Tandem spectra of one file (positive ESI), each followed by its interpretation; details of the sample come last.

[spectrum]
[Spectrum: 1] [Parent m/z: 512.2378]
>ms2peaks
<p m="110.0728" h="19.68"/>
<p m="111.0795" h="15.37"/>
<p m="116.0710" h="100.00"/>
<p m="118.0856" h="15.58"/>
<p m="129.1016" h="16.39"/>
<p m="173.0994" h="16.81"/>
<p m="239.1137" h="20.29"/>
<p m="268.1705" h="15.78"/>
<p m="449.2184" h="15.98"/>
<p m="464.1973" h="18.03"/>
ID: Low-mass fragments fit 118.0856 C5H12NO2+, 116.0710 C5H10NO2+. No formula scored well. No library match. Eluted at 3.3 min.

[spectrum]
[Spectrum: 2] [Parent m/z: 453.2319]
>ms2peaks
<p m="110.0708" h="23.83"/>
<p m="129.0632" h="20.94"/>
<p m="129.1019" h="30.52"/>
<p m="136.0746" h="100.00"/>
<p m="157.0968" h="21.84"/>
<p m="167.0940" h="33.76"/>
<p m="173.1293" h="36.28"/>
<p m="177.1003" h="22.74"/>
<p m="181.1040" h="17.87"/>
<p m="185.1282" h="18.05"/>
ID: No formula scored well. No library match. Eluted at 3.0 min.

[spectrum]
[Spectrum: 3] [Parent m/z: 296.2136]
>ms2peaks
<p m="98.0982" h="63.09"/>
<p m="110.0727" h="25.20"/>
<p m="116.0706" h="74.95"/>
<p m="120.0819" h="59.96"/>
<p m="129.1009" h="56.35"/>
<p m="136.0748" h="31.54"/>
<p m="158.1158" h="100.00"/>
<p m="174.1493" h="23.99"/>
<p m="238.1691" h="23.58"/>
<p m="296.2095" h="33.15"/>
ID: No formula scored well. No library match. Eluted at 3.4 min.

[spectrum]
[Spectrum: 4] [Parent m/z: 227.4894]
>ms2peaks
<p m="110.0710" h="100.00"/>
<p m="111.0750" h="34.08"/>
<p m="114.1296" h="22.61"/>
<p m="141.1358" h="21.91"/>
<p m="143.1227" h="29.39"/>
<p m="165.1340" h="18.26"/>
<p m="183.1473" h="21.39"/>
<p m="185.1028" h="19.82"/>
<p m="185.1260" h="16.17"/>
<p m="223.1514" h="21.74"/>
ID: No formula scored well. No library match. Eluted at 2.6 min.

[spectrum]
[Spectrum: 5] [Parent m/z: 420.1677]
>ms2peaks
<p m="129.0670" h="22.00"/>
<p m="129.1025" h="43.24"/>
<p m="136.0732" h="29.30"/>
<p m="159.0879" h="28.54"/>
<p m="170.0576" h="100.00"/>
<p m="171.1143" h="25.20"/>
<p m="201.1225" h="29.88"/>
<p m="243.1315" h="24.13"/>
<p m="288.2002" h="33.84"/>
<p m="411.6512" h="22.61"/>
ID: Low-mass fragments fit 129.1025 C6H13N2O+. No formula scored well. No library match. Eluted at 2.7 min.

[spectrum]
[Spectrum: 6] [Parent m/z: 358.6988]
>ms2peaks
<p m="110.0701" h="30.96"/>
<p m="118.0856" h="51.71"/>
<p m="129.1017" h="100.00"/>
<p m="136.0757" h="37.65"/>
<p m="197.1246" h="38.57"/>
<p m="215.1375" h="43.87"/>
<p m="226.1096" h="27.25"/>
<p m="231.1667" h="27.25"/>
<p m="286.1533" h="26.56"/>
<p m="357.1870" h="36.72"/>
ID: Low-mass fragments fit 136.0757 C8H10NO+, 118.0856 C5H12NO2+. Possible markers: 136.0757 (tyrosine immonium). No formula scored well. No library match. Eluted at 2.9 min.

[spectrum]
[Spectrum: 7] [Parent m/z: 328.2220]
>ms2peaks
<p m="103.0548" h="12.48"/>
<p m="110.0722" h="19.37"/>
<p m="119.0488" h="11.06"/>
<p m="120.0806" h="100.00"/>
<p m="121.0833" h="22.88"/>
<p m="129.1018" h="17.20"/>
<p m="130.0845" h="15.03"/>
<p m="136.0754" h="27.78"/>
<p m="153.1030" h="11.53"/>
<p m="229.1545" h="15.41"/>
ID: Tentative composition C16H30N3O4+. The call may need more than this one scan. Estimated probability 0.68. Eluted at 3.0 min.
Fragment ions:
103.0548 = C8H7+
119.0488 = C8H7O+
120.0806 = C8H10N+
129.1018 = C6H13N2O+
136.0754 = C8H10NO+
229.1545 = C11H21N2O3+ (loss of C5H9NO)
Chance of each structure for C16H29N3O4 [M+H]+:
Ile-Pro-Val, CCC(C)C(N)C(=O)N1CCCC1C(=O)NC(C(=O)O)C(C)C 0.17
Leu-Pro-Val, CC(C)CC(N)C(=O)N1CCCC1C(=O)NC(C(=O)O)C(C)C 0.08
not listed 0.75

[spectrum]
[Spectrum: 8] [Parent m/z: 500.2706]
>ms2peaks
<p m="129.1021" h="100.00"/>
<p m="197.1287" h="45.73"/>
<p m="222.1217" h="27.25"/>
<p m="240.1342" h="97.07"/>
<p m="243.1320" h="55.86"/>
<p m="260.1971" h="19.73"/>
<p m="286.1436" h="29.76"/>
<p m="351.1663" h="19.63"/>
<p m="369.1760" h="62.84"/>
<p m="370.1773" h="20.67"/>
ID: Candidate ion formulas, none certain: C25H39N3NaO6+, score 0.10. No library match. Eluted at 2.7 min.

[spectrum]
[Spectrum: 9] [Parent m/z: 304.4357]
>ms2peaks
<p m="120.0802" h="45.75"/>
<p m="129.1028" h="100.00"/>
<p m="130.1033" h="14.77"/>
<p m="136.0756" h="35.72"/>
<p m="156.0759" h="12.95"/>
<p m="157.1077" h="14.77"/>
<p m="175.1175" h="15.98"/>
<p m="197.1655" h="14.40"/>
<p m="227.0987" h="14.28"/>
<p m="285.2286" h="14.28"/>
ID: No formula scored well. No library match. Eluted at 3.4 min.

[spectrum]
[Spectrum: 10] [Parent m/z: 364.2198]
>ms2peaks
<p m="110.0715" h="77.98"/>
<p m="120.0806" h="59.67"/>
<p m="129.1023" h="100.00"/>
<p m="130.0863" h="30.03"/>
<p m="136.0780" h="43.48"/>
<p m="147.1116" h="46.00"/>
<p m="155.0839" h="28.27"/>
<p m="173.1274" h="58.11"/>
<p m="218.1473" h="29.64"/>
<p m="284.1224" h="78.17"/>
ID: Low-mass fragments fit 147.1116 C6H15N2O2+, 130.0863 C6H12NO2+, 129.1023 C6H13N2O+, 120.0806 C8H10N+. Possible markers: 120.0806 (phenylalanine immonium). No formula scored well. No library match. Eluted at 3.4 min.

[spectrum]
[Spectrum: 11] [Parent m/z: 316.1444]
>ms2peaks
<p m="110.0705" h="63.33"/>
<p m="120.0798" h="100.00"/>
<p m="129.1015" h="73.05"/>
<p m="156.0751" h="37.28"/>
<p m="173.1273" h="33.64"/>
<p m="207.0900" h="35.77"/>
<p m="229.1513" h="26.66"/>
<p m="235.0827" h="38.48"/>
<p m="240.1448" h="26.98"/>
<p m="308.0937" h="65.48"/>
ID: Low-mass fragments fit 120.0798 C8H10N+. Possible markers: 120.0798 (phenylalanine immonium). No formula scored well. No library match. Eluted at 2.9 min.

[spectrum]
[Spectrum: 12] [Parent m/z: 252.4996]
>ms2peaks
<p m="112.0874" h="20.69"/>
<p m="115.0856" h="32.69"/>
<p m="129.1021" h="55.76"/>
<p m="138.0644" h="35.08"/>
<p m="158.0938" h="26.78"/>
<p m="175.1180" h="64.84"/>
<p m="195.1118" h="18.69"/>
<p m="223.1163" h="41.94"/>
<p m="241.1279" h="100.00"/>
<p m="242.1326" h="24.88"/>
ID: No formula scored well. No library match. Eluted at 2.8 min.

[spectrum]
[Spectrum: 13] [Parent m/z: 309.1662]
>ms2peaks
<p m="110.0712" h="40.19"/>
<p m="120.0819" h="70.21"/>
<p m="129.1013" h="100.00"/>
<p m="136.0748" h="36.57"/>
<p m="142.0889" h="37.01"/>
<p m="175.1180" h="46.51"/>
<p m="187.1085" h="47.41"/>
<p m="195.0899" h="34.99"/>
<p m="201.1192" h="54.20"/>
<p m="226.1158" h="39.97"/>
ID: No formula scored well. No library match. Eluted at 2.7 min.

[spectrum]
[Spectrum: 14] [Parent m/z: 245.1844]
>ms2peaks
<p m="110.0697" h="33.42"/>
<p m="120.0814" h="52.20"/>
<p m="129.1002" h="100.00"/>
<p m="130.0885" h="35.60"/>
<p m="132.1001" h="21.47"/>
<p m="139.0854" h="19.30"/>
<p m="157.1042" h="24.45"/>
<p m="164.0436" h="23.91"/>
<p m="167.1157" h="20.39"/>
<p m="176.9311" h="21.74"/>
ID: C12H25N2O3+; most likely C12H24N2O3 as [M+H]+. No structure assigned. Much of the strong signal is not assigned to this ion. Eluted at 2.7 min.

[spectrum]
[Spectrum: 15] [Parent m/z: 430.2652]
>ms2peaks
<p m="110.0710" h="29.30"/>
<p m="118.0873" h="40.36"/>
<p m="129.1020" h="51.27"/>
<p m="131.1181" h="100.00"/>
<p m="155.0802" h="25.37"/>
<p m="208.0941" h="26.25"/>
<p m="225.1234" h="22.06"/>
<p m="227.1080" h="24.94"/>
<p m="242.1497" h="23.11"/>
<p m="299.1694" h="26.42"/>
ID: Low-mass fragments fit 131.1181 C6H15N2O+. No formula scored well. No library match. Eluted at 2.8 min.

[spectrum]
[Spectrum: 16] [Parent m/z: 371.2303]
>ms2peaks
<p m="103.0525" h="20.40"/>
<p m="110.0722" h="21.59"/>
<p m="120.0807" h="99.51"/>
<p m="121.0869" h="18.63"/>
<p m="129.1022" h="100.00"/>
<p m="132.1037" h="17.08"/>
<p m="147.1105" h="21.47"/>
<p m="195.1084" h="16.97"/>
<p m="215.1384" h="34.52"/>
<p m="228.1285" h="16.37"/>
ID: Low-mass fragments fit 120.0807 C8H10N+. Possible markers: 120.0807 (phenylalanine immonium). Candidate ion formulas, none certain: C22H31N2O3+, score 0.40. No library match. Eluted at 2.9 min.

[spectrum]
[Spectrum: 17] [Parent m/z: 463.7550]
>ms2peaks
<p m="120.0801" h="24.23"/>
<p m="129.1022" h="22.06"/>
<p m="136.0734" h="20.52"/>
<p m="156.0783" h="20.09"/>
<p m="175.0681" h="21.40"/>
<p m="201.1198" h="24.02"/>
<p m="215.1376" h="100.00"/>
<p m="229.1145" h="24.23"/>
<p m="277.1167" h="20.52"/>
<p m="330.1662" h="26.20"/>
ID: Low-mass fragments fit 129.1022 C6H13N2O+, 120.0801 C8H10N+. Possible markers: 120.0801 (phenylalanine immonium). No formula scored well. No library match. Eluted at 3.0 min.

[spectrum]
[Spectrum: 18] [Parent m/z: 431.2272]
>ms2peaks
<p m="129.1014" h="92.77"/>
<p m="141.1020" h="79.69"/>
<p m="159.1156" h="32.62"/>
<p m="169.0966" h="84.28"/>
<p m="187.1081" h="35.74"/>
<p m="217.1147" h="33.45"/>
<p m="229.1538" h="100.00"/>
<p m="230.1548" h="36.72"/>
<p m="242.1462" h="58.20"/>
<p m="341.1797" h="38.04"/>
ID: Low-mass fragments fit 159.1156 C12H15+. No formula scored well. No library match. Eluted at 2.7 min.

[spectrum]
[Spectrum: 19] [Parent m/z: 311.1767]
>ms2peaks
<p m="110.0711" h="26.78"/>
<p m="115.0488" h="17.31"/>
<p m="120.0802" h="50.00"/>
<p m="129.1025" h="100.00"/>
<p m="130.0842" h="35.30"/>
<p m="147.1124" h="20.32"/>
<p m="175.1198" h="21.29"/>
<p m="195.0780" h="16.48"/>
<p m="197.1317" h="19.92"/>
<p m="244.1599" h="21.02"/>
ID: Low-mass fragments fit 129.1025 C6H13N2O+, 120.0802 C8H10N+, 115.0488 C4H7N2O2+. Possible markers: 120.0802 (phenylalanine immonium). No formula scored well. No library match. Eluted at 2.6 min.

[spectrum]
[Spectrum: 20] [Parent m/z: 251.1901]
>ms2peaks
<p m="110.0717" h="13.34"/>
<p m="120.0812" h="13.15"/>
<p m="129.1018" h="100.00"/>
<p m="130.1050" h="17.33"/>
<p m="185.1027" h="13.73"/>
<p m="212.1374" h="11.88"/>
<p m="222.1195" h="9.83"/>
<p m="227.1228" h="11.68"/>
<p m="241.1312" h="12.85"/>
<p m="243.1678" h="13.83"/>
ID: No formula scored well. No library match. Eluted at 2.7 min.

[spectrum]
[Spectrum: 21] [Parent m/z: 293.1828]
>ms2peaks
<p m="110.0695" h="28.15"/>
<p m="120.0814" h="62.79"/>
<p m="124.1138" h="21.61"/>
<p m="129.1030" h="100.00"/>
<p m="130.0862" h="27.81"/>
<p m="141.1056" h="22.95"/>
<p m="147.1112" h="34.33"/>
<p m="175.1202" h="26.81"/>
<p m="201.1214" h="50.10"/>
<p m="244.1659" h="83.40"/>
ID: Low-mass fragments fit 147.1112 C6H15N2O2+, 130.0862 C6H12NO2+. No formula scored well. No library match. Eluted at 3.5 min.

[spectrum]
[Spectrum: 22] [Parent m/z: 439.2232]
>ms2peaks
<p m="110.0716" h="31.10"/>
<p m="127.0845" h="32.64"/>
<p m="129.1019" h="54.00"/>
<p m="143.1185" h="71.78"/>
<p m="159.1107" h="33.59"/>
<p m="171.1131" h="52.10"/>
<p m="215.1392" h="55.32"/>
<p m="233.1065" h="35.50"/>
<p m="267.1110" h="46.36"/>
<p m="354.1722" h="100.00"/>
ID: Low-mass fragments fit 143.1185 C7H15N2O+. No formula scored well. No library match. Eluted at 2.8 min.

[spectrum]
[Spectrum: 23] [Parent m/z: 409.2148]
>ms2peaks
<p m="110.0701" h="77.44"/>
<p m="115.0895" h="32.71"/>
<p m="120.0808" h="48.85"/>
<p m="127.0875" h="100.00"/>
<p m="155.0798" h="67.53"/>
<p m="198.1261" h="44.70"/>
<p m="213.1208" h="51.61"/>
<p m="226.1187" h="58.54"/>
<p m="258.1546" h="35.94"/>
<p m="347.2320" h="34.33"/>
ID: Low-mass fragments fit 120.0808 C8H10N+. Possible markers: 120.0808 (phenylalanine immonium). No formula scored well. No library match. Eluted at 2.7 min.

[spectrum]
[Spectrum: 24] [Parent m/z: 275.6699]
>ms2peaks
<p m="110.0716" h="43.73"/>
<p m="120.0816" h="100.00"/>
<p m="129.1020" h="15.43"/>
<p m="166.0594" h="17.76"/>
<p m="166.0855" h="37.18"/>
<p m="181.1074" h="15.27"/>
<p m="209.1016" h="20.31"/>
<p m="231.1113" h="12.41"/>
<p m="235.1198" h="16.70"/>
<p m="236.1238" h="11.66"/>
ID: No formula scored well. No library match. Eluted at 3.5 min.

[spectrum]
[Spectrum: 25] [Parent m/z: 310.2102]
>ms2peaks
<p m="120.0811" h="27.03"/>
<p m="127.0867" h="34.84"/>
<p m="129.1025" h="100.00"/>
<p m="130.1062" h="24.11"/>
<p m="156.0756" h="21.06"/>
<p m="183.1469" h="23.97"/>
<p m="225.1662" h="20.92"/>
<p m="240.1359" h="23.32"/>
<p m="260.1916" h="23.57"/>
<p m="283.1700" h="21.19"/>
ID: Low-mass fragments fit 156.0756 C6H10N3O2+, 129.1025 C6H13N2O+, 127.0867 C6H11N2O+. No formula scored well. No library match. Eluted at 3.6 min.

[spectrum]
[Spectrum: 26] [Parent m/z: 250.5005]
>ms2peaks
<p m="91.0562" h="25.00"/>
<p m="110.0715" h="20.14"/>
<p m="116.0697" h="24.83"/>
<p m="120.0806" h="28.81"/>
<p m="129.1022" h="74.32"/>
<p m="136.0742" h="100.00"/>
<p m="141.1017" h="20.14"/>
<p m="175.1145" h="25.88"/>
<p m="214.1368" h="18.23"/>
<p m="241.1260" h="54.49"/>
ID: No formula scored well. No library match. Eluted at 2.9 min.

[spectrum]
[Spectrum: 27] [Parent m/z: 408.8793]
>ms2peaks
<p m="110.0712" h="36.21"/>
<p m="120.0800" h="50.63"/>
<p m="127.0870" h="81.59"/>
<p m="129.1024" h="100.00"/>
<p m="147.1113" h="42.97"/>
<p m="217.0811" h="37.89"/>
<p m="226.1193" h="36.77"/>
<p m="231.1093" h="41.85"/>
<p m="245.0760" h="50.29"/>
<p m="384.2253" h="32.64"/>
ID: Low-mass fragments fit 147.1113 C6H15N2O2+, 129.1024 C6H13N2O+, 127.0870 C6H11N2O+, 120.0800 C8H10N+. Possible markers: 120.0800 (phenylalanine immonium). No formula scored well. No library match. Eluted at 2.7 min.

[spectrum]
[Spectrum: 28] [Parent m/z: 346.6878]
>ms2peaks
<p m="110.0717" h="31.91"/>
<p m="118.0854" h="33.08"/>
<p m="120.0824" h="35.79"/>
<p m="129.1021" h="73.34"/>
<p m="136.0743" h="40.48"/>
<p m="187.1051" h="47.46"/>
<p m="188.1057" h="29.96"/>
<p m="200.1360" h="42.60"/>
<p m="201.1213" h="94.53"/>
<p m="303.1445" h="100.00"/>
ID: Low-mass fragments fit 118.0854 C5H12NO2+. No formula scored well. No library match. Eluted at 2.8 min.

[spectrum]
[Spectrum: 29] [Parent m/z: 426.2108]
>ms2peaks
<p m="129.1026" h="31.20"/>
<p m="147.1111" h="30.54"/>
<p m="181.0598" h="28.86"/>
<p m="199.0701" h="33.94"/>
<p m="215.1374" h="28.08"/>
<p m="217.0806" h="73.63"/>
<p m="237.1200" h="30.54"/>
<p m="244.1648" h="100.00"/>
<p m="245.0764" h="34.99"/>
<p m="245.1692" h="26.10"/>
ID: Tentative composition C22H28N5O4+. Estimated probability 0.58. Eluted at 3.0 min.
Fragment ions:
129.1026 = C6H13N2O+
181.0598 = C8H9N2O3+
199.0701 = C8H11N2O4+
215.1374 = C10H19N2O3+
217.0806 = C6H11N5O4+•
237.1200 = C10H15N5O2+•
244.1648 = C11H22N3O3+

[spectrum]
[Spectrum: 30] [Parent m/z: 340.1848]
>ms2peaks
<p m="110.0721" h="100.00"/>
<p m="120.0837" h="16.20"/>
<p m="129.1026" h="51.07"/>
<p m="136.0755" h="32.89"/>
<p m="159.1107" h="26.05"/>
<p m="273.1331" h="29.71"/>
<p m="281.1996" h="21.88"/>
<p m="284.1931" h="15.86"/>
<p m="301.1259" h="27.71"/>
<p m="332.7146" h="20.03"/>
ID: Low-mass fragments fit 129.1026 C6H13N2O+. No formula scored well. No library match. Eluted at 2.5 min.

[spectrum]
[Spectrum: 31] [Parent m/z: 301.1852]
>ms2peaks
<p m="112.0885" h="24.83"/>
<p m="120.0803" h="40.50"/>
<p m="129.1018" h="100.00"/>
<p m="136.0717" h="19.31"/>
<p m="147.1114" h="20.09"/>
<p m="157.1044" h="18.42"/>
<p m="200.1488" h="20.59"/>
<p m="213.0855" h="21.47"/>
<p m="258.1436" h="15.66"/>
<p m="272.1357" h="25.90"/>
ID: Low-mass fragments fit 147.1114 C6H15N2O2+, 120.0803 C8H10N+. Possible markers: 120.0803 (phenylalanine immonium). No formula scored well. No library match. Eluted at 2.7 min.

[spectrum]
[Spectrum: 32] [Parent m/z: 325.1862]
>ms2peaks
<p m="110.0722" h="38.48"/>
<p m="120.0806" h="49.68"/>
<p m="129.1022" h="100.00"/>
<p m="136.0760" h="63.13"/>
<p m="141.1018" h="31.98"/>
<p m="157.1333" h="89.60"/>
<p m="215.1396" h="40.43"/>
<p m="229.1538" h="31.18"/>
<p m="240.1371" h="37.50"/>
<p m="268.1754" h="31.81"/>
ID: Low-mass fragments fit 136.0760 C8H10NO+, 120.0806 C8H10N+. Possible markers: 136.0760 (tyrosine immonium), 120.0806 (phenylalanine immonium). No formula scored well. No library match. Eluted at 2.9 min.

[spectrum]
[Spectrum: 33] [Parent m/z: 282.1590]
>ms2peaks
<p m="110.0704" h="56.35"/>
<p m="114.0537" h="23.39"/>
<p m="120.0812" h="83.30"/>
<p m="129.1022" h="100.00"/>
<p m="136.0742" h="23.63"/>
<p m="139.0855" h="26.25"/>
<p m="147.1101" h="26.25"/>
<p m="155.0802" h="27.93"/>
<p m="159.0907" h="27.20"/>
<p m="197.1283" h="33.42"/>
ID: Low-mass fragments fit 159.0907 C10H11N2+, 129.1022 C6H13N2O+, 120.0812 C8H10N+. Possible markers: 159.0907 (tryptophan immonium), 120.0812 (phenylalanine immonium). Candidate ion formulas, none certain: C17H20N3O+, score 0.30. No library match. Eluted at 2.9 min.

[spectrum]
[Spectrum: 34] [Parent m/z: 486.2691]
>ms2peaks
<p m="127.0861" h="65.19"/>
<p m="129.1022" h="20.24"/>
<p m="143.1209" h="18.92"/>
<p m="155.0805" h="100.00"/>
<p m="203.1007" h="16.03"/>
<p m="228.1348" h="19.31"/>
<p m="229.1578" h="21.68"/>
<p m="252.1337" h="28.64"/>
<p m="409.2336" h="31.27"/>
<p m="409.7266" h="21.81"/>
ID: Low-mass fragments fit 129.1022 C6H13N2O+. No formula scored well. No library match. Eluted at 2.7 min.

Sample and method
Source: Homo sapiens
Mass spectrometer: maXis
Study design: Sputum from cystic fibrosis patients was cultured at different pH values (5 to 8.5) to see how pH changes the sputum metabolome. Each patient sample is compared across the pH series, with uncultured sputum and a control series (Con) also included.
Material: cystic fibrosis sputum
Treatment: uncultured sputum
Clinical group: cystic fibrosis
Project: WinCF pH Experiment Dec 2015
